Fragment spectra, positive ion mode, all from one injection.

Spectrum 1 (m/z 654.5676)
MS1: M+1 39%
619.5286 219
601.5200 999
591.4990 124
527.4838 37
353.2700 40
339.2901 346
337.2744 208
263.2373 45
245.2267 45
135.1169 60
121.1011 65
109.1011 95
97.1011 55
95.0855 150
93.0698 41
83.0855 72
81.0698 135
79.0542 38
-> Ion C39H76NO6+, likely [M+NH4]+ of C39H72O6; structure open. Observed at 383 s. Energy setting: 35.
Fragment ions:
  619.5286 = C39H71O5+ loss of H2O + NH3
  601.5200 = C39H69O4+ loss of 2 H2O + NH3
  591.4990 = C37H67O5+ loss of C2H9NO
  339.2901 = C21H39O3+
  337.2744 = C21H37O3+
  263.2373 = C18H31O+
  245.2267 = C18H29+
  109.1011 = C8H13+
  97.1011 = C7H13+
  95.0855 = C7H11+
  93.0698 = C7H9+
  83.0855 = C6H11+
  81.0698 = C6H9+

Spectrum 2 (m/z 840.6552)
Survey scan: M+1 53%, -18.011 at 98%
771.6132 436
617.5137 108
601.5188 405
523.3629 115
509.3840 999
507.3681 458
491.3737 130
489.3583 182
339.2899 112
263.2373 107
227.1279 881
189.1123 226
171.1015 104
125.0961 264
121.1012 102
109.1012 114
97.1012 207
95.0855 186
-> Small ions: 171.1015 C9H15O3+, 125.0961 C8H13O+, 109.1012 C8H13+, 97.1012 C7H13+, 95.0855 C7H11+. Observed at 384 s. Energy setting: 35.

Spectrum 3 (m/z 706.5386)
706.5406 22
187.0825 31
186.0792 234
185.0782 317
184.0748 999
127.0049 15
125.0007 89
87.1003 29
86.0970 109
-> Ion C38H77NO8P+, likely [M+H]+ of C38H76NO8P; structure open. This scan alone may not settle the call. The spectrum may be mixed. Observed at 385 s. Energy setting: 35.
Fragment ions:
  706.5406 = C38H77NO8P+ precursor
  184.0748 = C12H10NO+
  125.0007 = C2H6O4P+
  86.0970 = C5H12N+

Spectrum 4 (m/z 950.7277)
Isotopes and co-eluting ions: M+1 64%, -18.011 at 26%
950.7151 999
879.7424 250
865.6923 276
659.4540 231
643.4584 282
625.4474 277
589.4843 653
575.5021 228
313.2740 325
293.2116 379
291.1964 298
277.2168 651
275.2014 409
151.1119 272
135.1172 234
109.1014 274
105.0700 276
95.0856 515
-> Small ions: 151.1119 C10H15O+, 109.1014 C8H13+, 105.0700 C8H9+, 95.0856 C7H11+. Observed at 386 s. Energy setting: 35.

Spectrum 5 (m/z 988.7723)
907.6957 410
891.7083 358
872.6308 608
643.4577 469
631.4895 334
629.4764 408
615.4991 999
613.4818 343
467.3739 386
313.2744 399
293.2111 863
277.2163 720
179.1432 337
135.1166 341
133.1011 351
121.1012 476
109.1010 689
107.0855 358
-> Tentative composition C59H107NO8P+. Observed at 386 s. Energy setting: 35.
Fragment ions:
  907.6957 = C57H96O6P+ loss of C2H11NO2
  872.6308 = C52H89O8P+•
  615.4991 = C39H67O5+
  467.3739 = C28H51O5+
  313.2744 = C19H37O3+
  293.2111 = C18H29O3+
  277.2163 = C18H29O2+
  179.1432 = C12H19O+
  109.1010 = C8H13+
  107.0855 = C8H11+

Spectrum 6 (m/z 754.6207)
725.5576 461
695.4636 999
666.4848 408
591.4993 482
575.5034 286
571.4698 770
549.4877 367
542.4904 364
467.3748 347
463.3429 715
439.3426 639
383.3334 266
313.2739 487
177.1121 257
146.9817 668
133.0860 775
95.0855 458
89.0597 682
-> Tentative composition C44H84NO8+. This scan alone may not settle the call. Observed at 387 s. Energy setting: 35.
Fragment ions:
  591.4993 = C37H67O5+ loss of C7H17NO3
  575.5034 = C37H67O4+ loss of C7H17NO4
  549.4877 = C35H65O4+
  467.3748 = C28H51O5+
  439.3426 = C26H47O5+
  313.2739 = C19H37O3+
  95.0855 = C7H11+

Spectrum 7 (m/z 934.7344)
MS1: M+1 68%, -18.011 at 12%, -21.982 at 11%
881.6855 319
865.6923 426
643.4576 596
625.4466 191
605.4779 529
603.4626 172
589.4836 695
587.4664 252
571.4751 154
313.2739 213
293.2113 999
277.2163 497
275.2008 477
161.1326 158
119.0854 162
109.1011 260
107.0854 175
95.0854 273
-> Tentative composition C55H100NO10+. Observed at 387 s. Energy setting: 35.
Fragment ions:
  881.6855 = C55H93O8+ loss of 2 H2O + NH3
  605.4779 = C37H65O6+
  603.4626 = C37H63O6+
  589.4836 = C37H65O5+
  587.4664 = C37H63O5+
  313.2739 = C19H37O3+
  293.2113 = C18H29O3+
  277.2163 = C18H29O2+
  275.2008 = C18H27O2+
  161.1326 = C12H17+
  119.0854 = C9H11+
  109.1011 = C8H13+
  107.0854 = C8H11+
  95.0854 = C7H11+

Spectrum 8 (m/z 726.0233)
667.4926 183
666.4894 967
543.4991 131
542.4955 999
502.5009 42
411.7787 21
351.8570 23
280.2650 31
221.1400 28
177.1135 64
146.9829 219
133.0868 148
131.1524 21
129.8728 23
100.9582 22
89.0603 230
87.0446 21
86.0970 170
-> Small ions: 89.0603 C4H9O2+, 86.0970 C5H12N+. Commonly read as 89.0603 (polyethylene glycol unit), 86.0970 (leucine or isoleucine immonium), though other structures fit. The spectrum may be mixed. Observed at 387 s. Energy setting: 35.

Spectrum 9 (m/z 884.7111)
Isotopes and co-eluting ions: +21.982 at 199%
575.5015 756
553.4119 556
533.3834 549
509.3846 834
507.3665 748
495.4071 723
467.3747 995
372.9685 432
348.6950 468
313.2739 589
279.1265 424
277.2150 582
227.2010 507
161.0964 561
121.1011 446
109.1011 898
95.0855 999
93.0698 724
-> Tentative composition C51H99NO8P+. Observed at 388 s. Energy setting: 35.
Fragment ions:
  575.5015 = C37H67O4+
  467.3747 = C28H51O5+
  313.2739 = C19H37O3+
  277.2150 = C18H29O2+
  227.2010 = C14H27O2+
  161.0964 = C11H13O+
  109.1011 = C8H13+
  95.0855 = C7H11+
  93.0698 = C7H9+

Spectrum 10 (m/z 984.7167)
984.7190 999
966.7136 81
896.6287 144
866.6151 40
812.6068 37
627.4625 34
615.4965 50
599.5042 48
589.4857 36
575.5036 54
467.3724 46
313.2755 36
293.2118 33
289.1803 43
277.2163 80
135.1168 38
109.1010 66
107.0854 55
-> Small ions: 109.1010 C8H13+, 107.0854 C8H11+. Observed at 388 s. Energy setting: 35.

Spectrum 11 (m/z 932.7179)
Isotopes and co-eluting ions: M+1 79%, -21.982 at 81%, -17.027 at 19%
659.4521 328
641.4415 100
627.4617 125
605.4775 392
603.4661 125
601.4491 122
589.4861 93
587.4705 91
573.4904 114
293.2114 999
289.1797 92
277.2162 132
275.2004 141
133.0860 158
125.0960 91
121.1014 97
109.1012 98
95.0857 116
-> Small ions: 125.0960 C8H13O+, 109.1012 C8H13+, 95.0857 C7H11+. Observed at 389 s. Energy setting: 35.

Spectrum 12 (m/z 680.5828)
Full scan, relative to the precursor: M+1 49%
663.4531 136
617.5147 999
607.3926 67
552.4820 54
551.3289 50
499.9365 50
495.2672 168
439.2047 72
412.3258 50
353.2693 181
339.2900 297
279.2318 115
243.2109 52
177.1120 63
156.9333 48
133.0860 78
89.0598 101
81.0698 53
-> Tentative composition C41H78NO6+. Observed at 389 s. Energy setting: 35.
Fragment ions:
  617.5147 = C39H69O5+ loss of C2H9NO
  353.2693 = C21H37O4+
  339.2900 = C21H39O3+
  279.2318 = C18H31O2+
  243.2109 = C18H27+
  81.0698 = C6H9+

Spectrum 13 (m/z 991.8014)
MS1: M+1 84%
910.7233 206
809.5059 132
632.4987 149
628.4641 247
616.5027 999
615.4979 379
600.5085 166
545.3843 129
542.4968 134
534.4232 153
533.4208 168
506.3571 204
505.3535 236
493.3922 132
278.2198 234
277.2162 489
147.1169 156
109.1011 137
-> Small ions: 147.1169 C11H15+, 109.1011 C8H13+. Observed at 389 s. Energy setting: 35.

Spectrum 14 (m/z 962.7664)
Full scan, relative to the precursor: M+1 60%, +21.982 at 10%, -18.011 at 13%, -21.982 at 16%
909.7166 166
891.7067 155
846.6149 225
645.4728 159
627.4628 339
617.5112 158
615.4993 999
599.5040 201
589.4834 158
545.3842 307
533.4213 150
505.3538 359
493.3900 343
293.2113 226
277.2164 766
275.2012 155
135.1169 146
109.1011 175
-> Tentative composition C57H104NO10+. Observed at 389 s. Energy setting: 35.
Fragment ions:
  909.7166 = C57H97O8+ loss of 2 H2O + NH3
  891.7067 = C57H95O7+ loss of H9NO3
  645.4728 = C39H65O7+
  617.5112 = C39H69O5+
  615.4993 = C39H67O5+
  599.5040 = C39H67O4+
  589.4834 = C37H65O5+
  545.3842 = C33H53O6+
  533.4213 = C33H57O5+
  505.3538 = C30H49O6+
  493.3900 = C30H53O5+
  293.2113 = C18H29O3+
  277.2164 = C18H29O2+
  275.2012 = C18H27O2+
  109.1011 = C8H13+

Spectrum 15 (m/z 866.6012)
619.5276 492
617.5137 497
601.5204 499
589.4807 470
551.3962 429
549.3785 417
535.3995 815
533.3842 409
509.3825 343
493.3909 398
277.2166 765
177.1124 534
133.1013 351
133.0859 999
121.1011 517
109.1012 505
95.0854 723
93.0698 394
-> Small ions: 109.1012 C8H13+, 95.0854 C7H11+, 93.0698 C7H9+. The spectrum may be mixed. Observed at 390 s. Energy setting: 35.

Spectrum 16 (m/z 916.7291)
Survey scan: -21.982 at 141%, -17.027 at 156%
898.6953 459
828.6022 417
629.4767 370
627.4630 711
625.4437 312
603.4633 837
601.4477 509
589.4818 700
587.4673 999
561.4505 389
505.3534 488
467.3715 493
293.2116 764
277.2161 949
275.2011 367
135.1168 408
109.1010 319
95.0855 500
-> Tentative composition C55H98NO9+. Observed at 390 s. Energy setting: 35.
Fragment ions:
  629.4767 = C39H65O6+
  627.4630 = C39H63O6+
  603.4633 = C37H63O6+
  601.4477 = C37H61O6+
  589.4818 = C37H65O5+
  587.4673 = C37H63O5+
  561.4505 = C35H61O5+
  505.3534 = C30H49O6+
  467.3715 = C28H51O5+
  293.2116 = C18H29O3+
  277.2161 = C18H29O2+
  275.2011 = C18H27O2+
  109.1010 = C8H13+
  95.0855 = C7H11+

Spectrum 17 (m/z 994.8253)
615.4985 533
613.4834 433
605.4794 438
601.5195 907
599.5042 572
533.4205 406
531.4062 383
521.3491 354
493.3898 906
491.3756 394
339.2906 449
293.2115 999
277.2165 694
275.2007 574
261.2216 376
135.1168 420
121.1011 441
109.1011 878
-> Small ions: 109.1011 C8H13+. The spectrum may be mixed. Observed at 390 s. Energy setting: 35.

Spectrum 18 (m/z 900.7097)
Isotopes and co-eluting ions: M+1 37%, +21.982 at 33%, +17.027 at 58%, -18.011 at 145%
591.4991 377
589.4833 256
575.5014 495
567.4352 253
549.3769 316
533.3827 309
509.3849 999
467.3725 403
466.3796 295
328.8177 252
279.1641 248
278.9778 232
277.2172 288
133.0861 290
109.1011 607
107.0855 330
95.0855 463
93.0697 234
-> Tentative composition C58H94NO6+. This scan alone may not settle the call. Observed at 391 s. Energy setting: 35.
Fragment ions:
  591.4991 = C37H67O5+
  589.4833 = C37H65O5+
  575.5014 = C37H67O4+
  533.3827 = C32H53O6+
  509.3849 = C30H53O6+
  467.3725 = C28H51O5+
  466.3796 = C32H50O2+•
  277.2172 = C18H29O2+
  109.1011 = C8H13+
  107.0855 = C8H11+
  95.0855 = C7H11+
  93.0697 = C7H9+

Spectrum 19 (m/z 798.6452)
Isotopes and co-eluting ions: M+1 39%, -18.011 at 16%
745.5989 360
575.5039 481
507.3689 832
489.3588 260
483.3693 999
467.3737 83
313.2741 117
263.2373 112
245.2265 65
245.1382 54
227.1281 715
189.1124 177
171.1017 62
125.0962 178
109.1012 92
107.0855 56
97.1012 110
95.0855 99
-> Tentative composition C46H88NO9+. Observed at 392 s. Energy setting: 35.
Fragment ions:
  745.5989 = C46H81O7+ loss of 2 H2O + NH3
  575.5039 = C37H67O4+
  483.3693 = C28H51O6+
  467.3737 = C28H51O5+
  313.2741 = C19H37O3+
  263.2373 = C18H31O+
  245.2265 = C18H29+
  245.1382 = C12H21O5+
  227.1281 = C12H19O4+
  189.1124 = C9H17O4+
  171.1017 = C9H15O3+
  125.0962 = C8H13O+
  109.1012 = C8H13+
  107.0855 = C8H11+
  97.1012 = C7H13+
  95.0855 = C7H11+

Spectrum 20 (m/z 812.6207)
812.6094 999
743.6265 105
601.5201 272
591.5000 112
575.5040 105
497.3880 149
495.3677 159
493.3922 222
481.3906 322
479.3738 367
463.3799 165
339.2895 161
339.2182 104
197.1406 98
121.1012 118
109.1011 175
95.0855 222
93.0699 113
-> Small ions: 109.1011 C8H13+, 95.0855 C7H11+, 93.0699 C7H9+. The spectrum may be mixed. Observed at 392 s. Energy setting: 35.

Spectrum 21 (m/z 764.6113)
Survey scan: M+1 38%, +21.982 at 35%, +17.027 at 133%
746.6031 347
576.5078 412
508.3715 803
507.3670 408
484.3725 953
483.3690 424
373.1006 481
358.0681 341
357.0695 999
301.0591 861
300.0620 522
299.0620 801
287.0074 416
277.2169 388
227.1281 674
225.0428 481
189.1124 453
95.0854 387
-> Small ions: 95.0854 C7H11+. Observed at 392 s. Energy setting: 35.

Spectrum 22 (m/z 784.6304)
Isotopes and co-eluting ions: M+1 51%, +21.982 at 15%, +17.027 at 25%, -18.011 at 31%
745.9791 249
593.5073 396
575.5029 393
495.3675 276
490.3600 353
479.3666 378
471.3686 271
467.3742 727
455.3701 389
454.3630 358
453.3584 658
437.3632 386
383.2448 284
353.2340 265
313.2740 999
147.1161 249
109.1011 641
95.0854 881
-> Small ions: 147.1161 C11H15+, 109.1011 C8H13+, 95.0854 C7H11+. Observed at 393 s. Energy setting: 35.

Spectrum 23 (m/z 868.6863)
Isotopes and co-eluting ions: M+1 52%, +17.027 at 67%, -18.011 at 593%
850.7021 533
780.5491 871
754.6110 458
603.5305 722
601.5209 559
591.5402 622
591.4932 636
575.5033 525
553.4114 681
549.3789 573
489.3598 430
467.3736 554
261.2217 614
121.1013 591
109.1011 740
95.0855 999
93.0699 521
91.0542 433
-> Small ions: 109.1011 C8H13+, 95.0855 C7H11+, 93.0699 C7H9+, 91.0542 C7H7+. Commonly read as 91.0542 (benzyl or tropylium), though other structures fit. Observed at 393 s. Energy setting: 35.

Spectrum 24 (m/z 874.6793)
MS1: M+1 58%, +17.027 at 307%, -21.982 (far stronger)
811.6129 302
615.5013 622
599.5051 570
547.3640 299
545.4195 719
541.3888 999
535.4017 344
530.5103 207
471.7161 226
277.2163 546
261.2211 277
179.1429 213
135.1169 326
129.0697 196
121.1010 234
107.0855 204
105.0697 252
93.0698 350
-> Small ions: 129.0697 C10H9+, 107.0855 C8H11+, 105.0697 C8H9+, 93.0698 C7H9+. Observed at 393 s. Energy setting: 35.

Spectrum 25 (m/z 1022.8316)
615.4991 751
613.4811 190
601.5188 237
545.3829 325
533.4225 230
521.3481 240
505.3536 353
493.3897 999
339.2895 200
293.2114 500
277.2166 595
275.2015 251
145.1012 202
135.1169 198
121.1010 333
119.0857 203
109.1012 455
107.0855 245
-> Small ions: 145.1012 C11H13+, 119.0857 C9H11+, 109.1012 C8H13+, 107.0855 C8H11+. The spectrum may be mixed. Observed at 393 s. Energy setting: 35.

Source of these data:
Sample origin: Homo sapiens
Acquired on: Obitrap ID-X Tribrid
Study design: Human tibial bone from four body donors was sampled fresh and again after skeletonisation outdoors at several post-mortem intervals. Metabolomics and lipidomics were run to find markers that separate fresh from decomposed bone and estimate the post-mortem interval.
Run details: time: 2-10 days (fresh, pre-placement); method: reversed-phase C18, positive ESI, lipidomics; clinical group: deceased body donor; material: tibial bone; decomposition stage: Fresh
Dataset: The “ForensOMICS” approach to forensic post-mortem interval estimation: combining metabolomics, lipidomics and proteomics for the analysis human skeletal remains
